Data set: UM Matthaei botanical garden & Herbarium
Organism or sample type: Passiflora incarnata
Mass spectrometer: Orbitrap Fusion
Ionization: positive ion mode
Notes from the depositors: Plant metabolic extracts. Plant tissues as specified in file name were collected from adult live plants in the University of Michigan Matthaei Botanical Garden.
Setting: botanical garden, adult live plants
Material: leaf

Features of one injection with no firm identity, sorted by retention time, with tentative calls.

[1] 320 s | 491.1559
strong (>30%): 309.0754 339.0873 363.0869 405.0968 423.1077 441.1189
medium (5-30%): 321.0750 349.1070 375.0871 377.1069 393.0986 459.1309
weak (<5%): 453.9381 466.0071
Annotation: Ion C24H27O11+, likely [M+H]+ of C24H26O11; structure open. (p = 0.78).
Peaks: 459.1309 = C23H23O10+ | 441.1189 = C23H21O9+ | 423.1077 = C23H19O8+ | 405.0968 = C23H17O7+ | 393.0986 = C22H17O7+ | 377.1069 = C15H21O11+ | 375.0871 = C22H15O6+ | 363.0869 = C21H15O6+ | 349.1070 = C21H17O5+ | 339.0873 = C19H15O6+ | 309.0754 = C18H13O5+

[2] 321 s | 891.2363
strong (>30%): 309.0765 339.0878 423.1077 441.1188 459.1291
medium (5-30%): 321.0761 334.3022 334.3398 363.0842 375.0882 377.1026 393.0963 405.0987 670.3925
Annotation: Ion C44H43O20+, likely [M+H]+ of C44H42O20; structure open. (p = 0.89).
Structure candidates for C44H42O20 [M+H]+, most likely first: COc1ccc(-c2cc(=O)c3c(O)c(C4OC(CO)C(O)C(O)C4O)c(O)c(Cc4c(O)c(C5OC(CO)C(O)C(O)C5O)c(O)c5c(=O)cc(-c6ccc(O)cc6)oc45)c3o2)cc1 (in silico) 16% | COc1c(C2OC(CO)C(O)C(O)C2O)c(O)c(Cc2c(O)c(C3OC(CO)C(O)C(O)C3O)c(O)c3c(=O)cc(-c4ccc(O)cc4)oc23)c2oc(-c3ccc(O)cc3)cc(=O)c12 (in silico) 3% | none of these 81%
Peaks: 459.1291 = C23H23O10+ | 441.1188 = C23H21O9+ | 423.1077 = C23H19O8+ | 405.0987 = C23H17O7+ | 393.0963 = C22H17O7+ | 377.1026 = C22H17O6+ | 375.0882 = C22H15O6+ | 339.0878 = C19H15O6+ | 321.0761 = C19H13O5+ | 309.0765 = C18H13O5+

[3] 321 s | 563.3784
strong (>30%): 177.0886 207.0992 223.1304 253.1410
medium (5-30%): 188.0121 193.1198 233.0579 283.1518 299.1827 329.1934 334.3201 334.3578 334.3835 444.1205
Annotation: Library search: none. Tentative formulas, best first: C27H56NaO10+ (85% of fragment height).

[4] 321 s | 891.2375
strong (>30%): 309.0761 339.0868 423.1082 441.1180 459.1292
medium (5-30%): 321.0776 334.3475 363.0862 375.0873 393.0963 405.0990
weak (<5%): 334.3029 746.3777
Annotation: Ion C44H43O20+, likely [M+H]+ of C44H42O20; structure open. (p = 0.89).
Structure candidates for C44H42O20 [M+H]+, most likely first: COc1ccc(-c2cc(=O)c3c(O)c(C4OC(CO)C(O)C(O)C4O)c(O)c(Cc4c(O)c(C5OC(CO)C(O)C(O)C5O)c(O)c5c(=O)cc(-c6ccc(O)cc6)oc45)c3o2)cc1 (in silico) 16% | COc1c(C2OC(CO)C(O)C(O)C2O)c(O)c(Cc2c(O)c(C3OC(CO)C(O)C(O)C3O)c(O)c3c(=O)cc(-c4ccc(O)cc4)oc23)c2oc(-c3ccc(O)cc3)cc(=O)c12 (in silico) 3% | none of these 81%
Peaks: 459.1292 = C23H23O10+ | 441.1180 = C23H21O9+ | 423.1082 = C23H19O8+ | 405.0990 = C23H17O7+ | 393.0963 = C22H17O7+ | 375.0873 = C22H15O6+ | 363.0862 = C21H15O6+ | 339.0868 = C19H15O6+ | 321.0776 = C19H13O5+ | 309.0761 = C18H13O5+

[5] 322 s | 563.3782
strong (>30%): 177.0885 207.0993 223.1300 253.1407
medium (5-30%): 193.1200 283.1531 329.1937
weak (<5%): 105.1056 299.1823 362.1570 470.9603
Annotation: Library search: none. Tentative formulas, best first: C27H56NaO10+ (90% of fragment height).

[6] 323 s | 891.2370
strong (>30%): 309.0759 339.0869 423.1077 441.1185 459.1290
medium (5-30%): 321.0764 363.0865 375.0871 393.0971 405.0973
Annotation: Ion formula probably C44H43O20+. (p = 0.90).
Peaks: 459.1290 = C23H23O10+ | 441.1185 = C23H21O9+ | 423.1077 = C23H19O8+ | 405.0973 = C23H17O7+ | 393.0971 = C22H17O7+ | 375.0871 = C22H15O6+ | 363.0865 = C21H15O6+ | 339.0869 = C19H15O6+ | 321.0764 = C19H13O5+ | 309.0759 = C18H13O5+

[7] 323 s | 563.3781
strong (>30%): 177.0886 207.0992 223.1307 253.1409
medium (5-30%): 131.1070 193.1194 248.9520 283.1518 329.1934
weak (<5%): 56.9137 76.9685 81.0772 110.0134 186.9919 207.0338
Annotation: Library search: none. Tentative formulas, best first: C27H56NaO10+ (78% of fragment height). Small ions: 131.1070 C7H15O2+.

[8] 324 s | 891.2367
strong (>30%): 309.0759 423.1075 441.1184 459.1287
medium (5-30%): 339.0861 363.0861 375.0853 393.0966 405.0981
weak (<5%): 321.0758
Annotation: Ion formula probably C44H43O20+. (p = 0.90).
Peaks: 459.1287 = C23H23O10+ | 441.1184 = C23H21O9+ | 423.1075 = C23H19O8+ | 405.0981 = C23H17O7+ | 393.0966 = C22H17O7+ | 375.0853 = C22H15O6+ | 363.0861 = C21H15O6+ | 339.0861 = C19H15O6+ | 321.0758 = C19H13O5+ | 309.0759 = C18H13O5+

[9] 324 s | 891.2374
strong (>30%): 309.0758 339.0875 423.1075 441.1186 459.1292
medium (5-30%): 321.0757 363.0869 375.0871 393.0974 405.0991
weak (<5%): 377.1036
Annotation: Ion C44H43O20+, likely [M+H]+ of C44H42O20; structure open. (p = 0.90).
Structure candidates for C44H42O20 [M+H]+, most likely first: COc1ccc(-c2cc(=O)c3c(O)c(C4OC(CO)C(O)C(O)C4O)c(O)c(Cc4c(O)c(C5OC(CO)C(O)C(O)C5O)c(O)c5c(=O)cc(-c6ccc(O)cc6)oc45)c3o2)cc1 (in silico) 16% | COc1c(C2OC(CO)C(O)C(O)C2O)c(O)c(Cc2c(O)c(C3OC(CO)C(O)C(O)C3O)c(O)c3c(=O)cc(-c4ccc(O)cc4)oc23)c2oc(-c3ccc(O)cc3)cc(=O)c12 (in silico) 3% | none of these 81%
Peaks: 459.1292 = C23H23O10+ | 441.1186 = C23H21O9+ | 423.1075 = C23H19O8+ | 405.0991 = C23H17O7+ | 393.0974 = C22H17O7+ | 377.1036 = C22H17O6+ | 375.0871 = C22H15O6+ | 363.0869 = C21H15O6+ | 339.0875 = C19H15O6+ | 321.0757 = C19H13O5+ | 309.0758 = C18H13O5+

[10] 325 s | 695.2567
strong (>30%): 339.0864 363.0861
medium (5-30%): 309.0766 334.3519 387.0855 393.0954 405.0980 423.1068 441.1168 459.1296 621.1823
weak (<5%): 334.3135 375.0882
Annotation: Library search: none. Tentative formulas, best first: C37H40N2NaO10+ (84% of fragment height).

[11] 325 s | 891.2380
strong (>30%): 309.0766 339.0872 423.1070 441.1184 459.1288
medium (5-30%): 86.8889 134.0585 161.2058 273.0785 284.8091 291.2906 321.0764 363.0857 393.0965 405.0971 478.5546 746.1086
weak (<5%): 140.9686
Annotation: Ion C44H43O20+, likely [M+H]+ of C44H42O20; structure open. (p = 0.89).
Structure candidates for C44H42O20 [M+H]+, most likely first: COc1ccc(-c2cc(=O)c3c(O)c(C4OC(CO)C(O)C(O)C4O)c(O)c(Cc4c(O)c(C5OC(CO)C(O)C(O)C5O)c(O)c5c(=O)cc(-c6ccc(O)cc6)oc45)c3o2)cc1 (in silico) 16% | COc1c(C2OC(CO)C(O)C(O)C2O)c(O)c(Cc2c(O)c(C3OC(CO)C(O)C(O)C3O)c(O)c3c(=O)cc(-c4ccc(O)cc4)oc23)c2oc(-c3ccc(O)cc3)cc(=O)c12 (in silico) 3% | none of these 81%
Peaks: 459.1288 = C23H23O10+ | 441.1184 = C23H21O9+ | 423.1070 = C23H19O8+ | 405.0971 = C23H17O7+ | 393.0965 = C22H17O7+ | 363.0857 = C21H15O6+ | 339.0872 = C19H15O6+ | 321.0764 = C19H13O5+ | 309.0766 = C18H13O5+

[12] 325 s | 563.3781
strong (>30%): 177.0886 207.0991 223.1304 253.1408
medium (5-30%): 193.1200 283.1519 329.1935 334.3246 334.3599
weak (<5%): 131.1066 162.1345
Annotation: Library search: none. Tentative formulas, best first: C27H56NaO10+ (78% of fragment height).

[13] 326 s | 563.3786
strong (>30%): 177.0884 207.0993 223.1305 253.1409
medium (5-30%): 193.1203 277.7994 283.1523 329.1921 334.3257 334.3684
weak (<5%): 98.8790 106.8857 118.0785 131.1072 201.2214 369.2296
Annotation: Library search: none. Tentative formulas, best first: C27H56NaO10+ (76% of fragment height).

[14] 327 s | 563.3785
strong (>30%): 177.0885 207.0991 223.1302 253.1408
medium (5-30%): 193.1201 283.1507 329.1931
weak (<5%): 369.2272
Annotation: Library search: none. Tentative formulas, best first: C27H56NaO10+ (89% of fragment height).

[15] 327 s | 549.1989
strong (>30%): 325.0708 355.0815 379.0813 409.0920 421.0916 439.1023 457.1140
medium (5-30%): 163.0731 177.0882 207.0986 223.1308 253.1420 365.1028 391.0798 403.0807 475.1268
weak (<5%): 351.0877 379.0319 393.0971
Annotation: Ion formula probably C27H33O12+. A better scan would help confirm this. Much of the strong signal is not assigned to this ion.

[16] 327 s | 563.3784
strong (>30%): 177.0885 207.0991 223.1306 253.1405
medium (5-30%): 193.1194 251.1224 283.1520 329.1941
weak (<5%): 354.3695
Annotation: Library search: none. Tentative formulas, best first: C27H56NaO10+ (85% of fragment height).

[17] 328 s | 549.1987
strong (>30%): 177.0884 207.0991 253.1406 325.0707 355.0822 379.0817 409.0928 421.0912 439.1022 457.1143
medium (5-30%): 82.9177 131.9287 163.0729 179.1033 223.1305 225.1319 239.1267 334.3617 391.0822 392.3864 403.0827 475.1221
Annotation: Ion formula probably C27H33O12+. A better scan would help confirm this. Much of the strong signal is not assigned to this ion.

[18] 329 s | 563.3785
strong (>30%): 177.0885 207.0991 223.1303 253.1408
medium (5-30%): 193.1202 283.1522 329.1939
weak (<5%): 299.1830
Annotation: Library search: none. Tentative formulas, best first: C27H56NaO10+ (79% of fragment height).

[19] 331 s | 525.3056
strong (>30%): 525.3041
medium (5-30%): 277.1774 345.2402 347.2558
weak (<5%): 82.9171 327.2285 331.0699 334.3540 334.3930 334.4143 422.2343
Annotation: Ion C26H46NaO9+, likely [M+Na]+ of C26H46O9; structure open. (p = 0.78).
Structure candidates for C26H46O9 [M+Na]+, most likely first: C=CC(C)(CC(O)C=C(C)CCC=C(C)CCC(O)C(C)(C)O)OC1OC(CO)C(O)C(O)C1O (in silico) 12% | none of these 88%
Peaks: 525.3041 = C26H46NaO9+ precursor | 347.2558 = C20H36NaO3+ | 345.2402 = C20H34NaO3+ | 327.2285 = C20H32NaO2+ | 277.1774 = C15H26NaO3+
